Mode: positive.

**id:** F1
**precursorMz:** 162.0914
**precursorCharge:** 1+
  mz 74.8945 intensity 1
  mz 84.9597 intensity 5
  mz 98.9178 intensity 1
  mz 99.0043 intensity 1
  mz 116.9664 intensity 3
  mz 117.0695 intensity 2
  mz 133.1014 intensity 1
  mz 139.9821 intensity 12
  mz 140.0299 intensity 2
  mz 143.0969 intensity 1
  mz 144.0806 intensity 100 (C10H10N+ loss of H2O)
  mz 145.0842 intensity 8
  mz 162.0914 intensity 30 (C10H12NO+ precursor)
ID: Likely Indole-3-ethanol, OCCc1c[nH]c2ccccc12 (C10H11NO, [M+H]+). Likely class: Indoles and derivatives. Estimated probability 0.73. Elutes at 3.2 min.
Chance of each structure for C10H11NO [M+H]+: Indole-3-ethanol, OCCc1c[nH]c2ccccc12 (73%); not listed (27%)

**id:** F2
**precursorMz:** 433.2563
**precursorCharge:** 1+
  mz 105.0051 intensity 1
  mz 134.0735 intensity 1
  mz 190.7692 intensity 2
  mz 415.2453 intensity 30 (C23H36NaO5+ loss of H2O)
  mz 416.2477 intensity 2
  mz 433.2557 intensity 100 (C23H38NaO6+ precursor)
ID: Ion formula probably C23H38NaO6+. Estimated probability 0.90. Elutes at 3.1 min.

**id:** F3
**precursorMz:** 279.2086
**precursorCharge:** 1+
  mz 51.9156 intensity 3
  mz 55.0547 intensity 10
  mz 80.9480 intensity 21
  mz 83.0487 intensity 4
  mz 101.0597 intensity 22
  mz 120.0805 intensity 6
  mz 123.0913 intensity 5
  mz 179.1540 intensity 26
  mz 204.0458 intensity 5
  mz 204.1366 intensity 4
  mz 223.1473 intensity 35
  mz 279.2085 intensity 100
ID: Neutral losses: C4H8 to 223.1473. Small ions: 101.0597 C5H9O2+, 55.0547 C4H7+. Elutes at 3.3 min.

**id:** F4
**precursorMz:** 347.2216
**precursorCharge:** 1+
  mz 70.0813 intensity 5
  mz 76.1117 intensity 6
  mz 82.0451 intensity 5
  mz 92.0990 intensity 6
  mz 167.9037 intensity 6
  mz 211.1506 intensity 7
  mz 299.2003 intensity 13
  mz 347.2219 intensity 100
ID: Ion formula probably C21H31O4+. Elutes at 3.5 min.

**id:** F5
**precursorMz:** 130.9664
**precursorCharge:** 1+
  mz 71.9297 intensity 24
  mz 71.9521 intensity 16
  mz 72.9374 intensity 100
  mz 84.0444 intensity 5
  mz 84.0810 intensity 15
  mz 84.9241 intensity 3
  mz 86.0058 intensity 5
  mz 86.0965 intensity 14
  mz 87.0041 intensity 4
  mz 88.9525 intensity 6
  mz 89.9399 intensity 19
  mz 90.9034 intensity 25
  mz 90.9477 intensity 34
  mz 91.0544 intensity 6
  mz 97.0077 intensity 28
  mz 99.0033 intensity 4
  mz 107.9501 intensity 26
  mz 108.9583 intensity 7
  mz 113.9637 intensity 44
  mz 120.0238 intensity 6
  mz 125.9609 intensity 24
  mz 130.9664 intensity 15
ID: Probably not a sample metabolite as such: iron adduct ion, FeC2H5NO2+. Estimated probability 0.97. Elutes at 3.1 min.

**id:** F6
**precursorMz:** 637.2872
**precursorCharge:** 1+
  mz 136.0753 intensity 6 (C8H10NO+)
  mz 140.0706 intensity 34 (C7H10NO2+)
  mz 148.0756 intensity 23 (C9H10NO+)
  mz 164.0706 intensity 59 (C9H10NO2+)
  mz 166.0863 intensity 100 (C9H12NO2+)
  mz 218.0813 intensity 5 (C12H12NO3+)
  mz 246.0763 intensity 6 (C13H12NO4+)
  mz 279.1105 intensity 5
  mz 287.1392 intensity 19 (C16H19N2O3+)
  mz 297.1235 intensity 15 (C17H17N2O3+)
  mz 307.1647 intensity 8 (C16H23N2O4+)
  mz 311.1381 intensity 96 (C18H19N2O3+)
  mz 312.1448 intensity 22 (C15H22NO6+)
  mz 313.1182 intensity 7 (C17H17N2O4+)
  mz 313.1520 intensity 46 (C15H23NO6+•)
  mz 337.1165 intensity 29 (C16H19NO7+•)
  mz 338.1253 intensity 18 (C19H18N2O4+•)
  mz 339.1335 intensity 29 (C19H19N2O4+)
  mz 385.1402 intensity 20 (C20H21N2O6+)
  mz 452.2171 intensity 71 (C25H30N3O5+)
  mz 453.2200 intensity 9
  mz 478.1976 intensity 16 (C26H28N3O6+)
ID: Ion formula probably C33H41N4O9+. A better scan would help confirm this. Estimated probability 0.70. Elutes at 3.1 min.

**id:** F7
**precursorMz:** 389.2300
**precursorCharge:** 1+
  mz 371.2191 intensity 26 (C21H32NaO4+ loss of H2O)
  mz 372.2227 intensity 4
  mz 389.2298 intensity 100 (C21H34NaO5+ precursor)
ID: [M+Na]+ of C21H34O5; best candidate, uncertain: Arbaprostil, CCCCCC(C)(O)C=CC1C(O)CC(=O)C1CC=CCCCC(=O)O. Likely class: Fatty Acyls. Estimated probability 0.65. Elutes at 3.4 min.
Chance of each structure for C21H34O5 [M+Na]+: Arbaprostil, CCCCCC(C)(O)C=CC1C(O)CC(=O)C1CC=CCCCC(=O)O (65%); Prostaglandin E2 methyl ester, CCCCCC(O)C=CC1C(O)CC(=O)C1CC=CCCCC(=O)OC (4%); CCCCCC(O)C=CC1C(CCCCCCC(=O)O)=C(C=O)CC1O (3%); not listed (28%)

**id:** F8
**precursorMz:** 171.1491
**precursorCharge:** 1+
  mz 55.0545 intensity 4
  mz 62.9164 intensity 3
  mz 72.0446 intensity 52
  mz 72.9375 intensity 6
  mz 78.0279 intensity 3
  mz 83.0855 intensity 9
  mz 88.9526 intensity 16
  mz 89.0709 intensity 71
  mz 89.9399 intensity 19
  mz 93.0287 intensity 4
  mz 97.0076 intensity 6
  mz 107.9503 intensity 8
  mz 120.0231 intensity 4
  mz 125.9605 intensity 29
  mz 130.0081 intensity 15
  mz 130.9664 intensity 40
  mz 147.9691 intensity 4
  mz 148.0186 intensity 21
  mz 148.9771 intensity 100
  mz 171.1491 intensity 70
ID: Ion formula probably C9H19N2O+. Much of the strong signal is not assigned to this ion. Elutes at 3.5 min.

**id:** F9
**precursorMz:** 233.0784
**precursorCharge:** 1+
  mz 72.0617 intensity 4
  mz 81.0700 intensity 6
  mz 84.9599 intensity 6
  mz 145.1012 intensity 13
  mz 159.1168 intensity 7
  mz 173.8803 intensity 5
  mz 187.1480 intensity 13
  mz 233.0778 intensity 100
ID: The ion is C11H14NaO4+. A better scan would help confirm this. Elutes at 3.4 min.

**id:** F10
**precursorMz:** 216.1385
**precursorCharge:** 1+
  mz 73.9524 intensity 4
  mz 80.9481 intensity 6
  mz 157.0259 intensity 23
  mz 188.1068 intensity 7 (C12H14NO+ loss of C2H4)
  mz 201.1147 intensity 100 (C13H15NO+•)
  mz 202.1175 intensity 7
  mz 216.1384 intensity 93 (C14H18NO+ precursor)
ID: Likely formula C14H17NO ([M+H]+, ion C14H18NO+). Estimated probability 0.78. Elutes at 3.1 min.

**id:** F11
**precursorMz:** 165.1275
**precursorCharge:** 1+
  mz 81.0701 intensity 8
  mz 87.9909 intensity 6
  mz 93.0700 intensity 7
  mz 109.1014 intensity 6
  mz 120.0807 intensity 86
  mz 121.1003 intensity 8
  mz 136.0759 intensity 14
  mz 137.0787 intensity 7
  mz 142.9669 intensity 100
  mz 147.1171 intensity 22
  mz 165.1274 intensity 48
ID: Neutral losses: H2O to 147.1171. Small ions: 147.1171 C11H15+, 120.0807 C8H10N+, 109.1014 C8H13+, 93.0700 C7H9+, 81.0701 C6H9+. Elutes at 3.4 min.

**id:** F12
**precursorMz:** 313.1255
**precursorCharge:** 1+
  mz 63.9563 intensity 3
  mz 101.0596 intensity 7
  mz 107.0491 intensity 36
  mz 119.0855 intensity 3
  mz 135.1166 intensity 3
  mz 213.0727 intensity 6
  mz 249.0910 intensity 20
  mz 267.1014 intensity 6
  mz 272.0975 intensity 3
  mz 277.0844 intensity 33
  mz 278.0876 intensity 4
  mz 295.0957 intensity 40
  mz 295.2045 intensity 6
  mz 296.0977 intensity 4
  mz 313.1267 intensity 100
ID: Small ions: 135.1166 C10H15+, 119.0855 C9H11+, 107.0491 C7H7O+, 101.0596 C5H9O2+. Elutes at 3.5 min.

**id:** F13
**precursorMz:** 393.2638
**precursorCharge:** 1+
  mz 81.0701 intensity 6 (C6H9+)
  mz 93.0698 intensity 3 (C7H9+)
  mz 95.0855 intensity 3 (C7H11+)
  mz 107.0855 intensity 7 (C8H11+)
  mz 109.1010 intensity 4 (C8H13+)
  mz 119.0858 intensity 4 (C9H11+)
  mz 131.0855 intensity 4 (C10H11+)
  mz 133.1011 intensity 6 (C10H13+)
  mz 134.9638 intensity 3
  mz 145.1006 intensity 5 (C11H13+)
  mz 156.8394 intensity 3
  mz 159.1169 intensity 5 (C12H15+)
  mz 185.1324 intensity 4 (C14H17+)
  mz 187.1118 intensity 4 (C13H15O+)
  mz 239.1440 intensity 4
  mz 285.2207 intensity 6 (C20H29O+)
  mz 295.2039 intensity 6
  mz 311.2365 intensity 6 (C22H31O+ loss of CH6O4)
  mz 339.2316 intensity 5 (C23H31O2+ loss of 3 H2O)
  mz 345.2413 intensity 5 (C22H33O3+ loss of CH4O2)
  mz 375.2532 intensity 14 (C23H35O4+ loss of H2O)
  mz 393.2636 intensity 100 (C23H37O5+ precursor)
ID: Ion formula probably C23H37O5+. Estimated probability 0.76. Elutes at 3.1 min.
Chance of each structure for C23H36O5 [M+H]+: 20,22-dihydrodigoxigenin, CC12CCC(O)CC1CCC1C2CC(O)C2(C)C(C3COC(=O)C3)CCC12O (13%); CC12CCCCC1C(O)CC1C2CCC2(C)C1CC13OCCOC12OCCO3 (7%); CC12CCCCC1CC(O)C1C2CCC23C4OCCOC2(CCC13)OCCO4 (4%); CC12CCCCC1C(O)CC1C2CCC23C4OCCOC2(CCC13)OCCO4 (4%); not listed (72%)

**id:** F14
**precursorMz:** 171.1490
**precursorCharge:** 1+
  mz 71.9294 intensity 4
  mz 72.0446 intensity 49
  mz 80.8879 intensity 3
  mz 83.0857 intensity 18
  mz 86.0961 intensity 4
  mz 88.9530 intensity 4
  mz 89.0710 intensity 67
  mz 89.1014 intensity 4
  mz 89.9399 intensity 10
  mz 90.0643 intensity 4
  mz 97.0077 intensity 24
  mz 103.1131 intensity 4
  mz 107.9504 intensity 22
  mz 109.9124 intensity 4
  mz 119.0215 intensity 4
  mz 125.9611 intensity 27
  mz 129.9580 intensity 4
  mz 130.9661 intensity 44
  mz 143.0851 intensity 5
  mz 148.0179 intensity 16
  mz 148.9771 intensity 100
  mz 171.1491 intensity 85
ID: Ion formula probably C9H19N2O+. Elutes at 3.0 min.

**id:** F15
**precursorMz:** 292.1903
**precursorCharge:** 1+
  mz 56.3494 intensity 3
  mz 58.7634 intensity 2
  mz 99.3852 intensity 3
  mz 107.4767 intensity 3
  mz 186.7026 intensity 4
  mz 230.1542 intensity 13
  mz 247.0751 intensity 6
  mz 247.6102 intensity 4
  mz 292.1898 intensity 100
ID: Likely formula C17H25NO3 ([M+H]+, ion C17H26NO3+). Elutes at 3.2 min.

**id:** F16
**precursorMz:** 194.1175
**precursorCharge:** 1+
  mz 58.0656 intensity 22 (C3H8N+)
  mz 71.9521 intensity 14
  mz 100.0833 intensity 1
  mz 107.0488 intensity 2
  mz 111.9681 intensity 6
  mz 112.9782 intensity 3
  mz 113.0028 intensity 1
  mz 130.9888 intensity 7
  mz 135.0439 intensity 73 (C8H7O2+ loss of C3H9N)
  mz 136.0471 intensity 2
  mz 194.1174 intensity 100 (C11H16NO2+ precursor)
ID: Likely formula C11H16NO2 ([M]+, ion C11H16NO2+). Estimated probability 0.81. Elutes at 3.3 min.
Chance of each structure for C11H16NO2 [M]+: (4-carboxyphenyl)methyl-trimethylazanium, C[N+](C)(C)Cc1ccc(C(=O)O)cc1 (48%); (3-carboxyphenyl)methyl-trimethylazanium, C[N+](C)(C)Cc1cccc(C(=O)O)c1 (3%); not listed (49%)

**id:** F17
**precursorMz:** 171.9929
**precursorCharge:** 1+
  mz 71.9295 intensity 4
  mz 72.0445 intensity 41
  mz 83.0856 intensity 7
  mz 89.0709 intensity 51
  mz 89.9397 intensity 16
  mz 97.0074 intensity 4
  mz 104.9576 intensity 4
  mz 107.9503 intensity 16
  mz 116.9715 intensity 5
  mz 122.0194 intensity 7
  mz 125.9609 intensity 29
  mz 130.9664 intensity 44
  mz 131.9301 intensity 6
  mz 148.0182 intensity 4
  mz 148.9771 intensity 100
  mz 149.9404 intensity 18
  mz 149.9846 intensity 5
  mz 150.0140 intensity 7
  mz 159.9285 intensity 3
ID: Reads as inorganic or metal-containing ion. Estimated probability 0.80. Elutes at 3.0 min.

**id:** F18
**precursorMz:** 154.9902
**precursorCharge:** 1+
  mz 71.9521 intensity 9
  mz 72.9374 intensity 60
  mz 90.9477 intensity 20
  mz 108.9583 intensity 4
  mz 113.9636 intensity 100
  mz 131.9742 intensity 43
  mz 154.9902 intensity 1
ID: Reads as inorganic or metal-containing ion. Estimated probability 0.80. Elutes at 3.5 min.

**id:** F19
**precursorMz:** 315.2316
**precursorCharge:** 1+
  mz 81.0699 intensity 7 (C6H9+)
  mz 85.0649 intensity 8 (C5H9O+)
  mz 93.0698 intensity 7 (C7H9+)
  mz 95.0857 intensity 6 (C7H11+)
  mz 107.0860 intensity 6 (C8H11+)
  mz 126.0910 intensity 5
  mz 145.1008 intensity 6 (C11H13+)
  mz 147.1172 intensity 6 (C11H15+)
  mz 159.1165 intensity 6 (C12H15+)
  mz 163.1122 intensity 4 (C11H15O+)
  mz 175.1116 intensity 6 (C12H15O+)
  mz 185.1324 intensity 5 (C14H17+)
  mz 197.1313 intensity 4
  mz 215.1435 intensity 5 (C15H19O+)
  mz 239.1783 intensity 5
  mz 241.1588 intensity 7 (C17H21O+ loss of C4H10O)
  mz 251.1798 intensity 18 (C19H23+ loss of C2H8O2)
  mz 253.1934 intensity 6
  mz 269.1907 intensity 8 (C19H25O+ loss of C2H6O)
  mz 279.2094 intensity 23 (C21H27+ loss of 2 H2O)
  mz 297.2198 intensity 56
  mz 315.2316 intensity 100 (C21H31O2+ precursor)
ID: The ion is C21H31O2+. Likely class: Steroids and steroid derivatives. Estimated probability 1.00. Elutes at 3.3 min.
Chance of each structure: 7-Dehydropregnenolone, CC(=O)C1CCC2C3=CC=C4CC(O)CCC4(C)C3CCC12C as [M+H]+ (23%); Alfaxalone, CC(=O)C1CCC2C3CCC4CC(O)CCC4(C)C3C(=O)CC12C as [M+H-H2O]+ (14%); 7alpha-hydroxypregnenolone, CC(=O)C1CCC2C3C(O)C=C4CC(O)CCC4(C)C3CCC12C as [M+H-H2O]+ (3%); not listed (60%)

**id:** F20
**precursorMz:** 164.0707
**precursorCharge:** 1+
  mz 93.0696 intensity 2
  mz 100.0245 intensity 4
  mz 108.0808 intensity 2
  mz 113.9635 intensity 7
  mz 126.0557 intensity 2
  mz 131.9738 intensity 3
  mz 136.0757 intensity 100 (C8H10NO+ loss of CO)
  mz 140.0301 intensity 2
  mz 140.0708 intensity 3
  mz 140.9852 intensity 2
  mz 145.0836 intensity 4
  mz 162.2062 intensity 2
  mz 164.0706 intensity 26 (C9H10NO2+ precursor)
ID: The ion is C9H10NO2+. A better scan would help confirm this. Estimated probability 0.98. Elutes at 3.1 min.
Chance of each structure for C9H11NO3 [M+H-H2O]+: Tyrosine, NC(Cc1ccc(O)cc1)C(=O)O (27%); not listed (73%)

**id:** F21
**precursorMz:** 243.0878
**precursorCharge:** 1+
  mz 84.0810 intensity 2
  mz 119.1525 intensity 2
  mz 142.9900 intensity 2
  mz 172.0867 intensity 21 (C10H10N3+ loss of C2HNO2)
  mz 216.0769 intensity 18 (C11H10N3O2+ loss of HCN)
  mz 243.0874 intensity 100 (C12H11N4O2+ precursor)
ID: [M+H]+ of C12H10N4O2; best candidate, uncertain: lumichrome, Cc1cc2nc3[nH]c(=O)[nH]c(=O)c3nc2cc1C. Likely class: Pteridines and derivatives. Estimated probability 0.58. Elutes at 3.2 min.
Chance of each structure for C12H10N4O2 [M+H]+: lumichrome, Cc1cc2nc3[nH]c(=O)[nH]c(=O)c3nc2cc1C (58%); Cc1cc(C)c2nc3c(=O)[nH][nH]c(=O)c3nc2c1 (5%); 6,9-dimethyl-1H-benzo[g]pteridine-2,4-dione, Cc1ccc(C)c2nc3c(=O)[nH]c(=O)[nH]c3nc12 (5%); 7,9-dimethyl-1H-benzo[g]pteridine-2,4-dione, Cc1cc(C)c2nc3[nH]c(=O)[nH]c(=O)c3nc2c1 (3%); not listed (29%)

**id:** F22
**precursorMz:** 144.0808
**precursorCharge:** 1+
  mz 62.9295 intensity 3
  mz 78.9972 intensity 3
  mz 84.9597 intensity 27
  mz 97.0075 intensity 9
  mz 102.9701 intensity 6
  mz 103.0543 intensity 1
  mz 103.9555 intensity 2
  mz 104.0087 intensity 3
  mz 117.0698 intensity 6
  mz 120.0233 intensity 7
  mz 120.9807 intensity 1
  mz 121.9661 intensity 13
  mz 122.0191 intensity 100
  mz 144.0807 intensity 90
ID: The ion is C10H10N+. This ion alone may not settle the call. Much of the strong signal is not assigned to this ion. Elutes at 3.2 min.

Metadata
Organism or sample type: Rattus norvegicus
Mass spectrometer: Q Exactive
Run details: setting: site MI; material: cecum; extract: 50% MeOH; method: C18 reverse phase, positive mode, Q Exactive
Title: CMI - SEED - Cecum Metabolomics
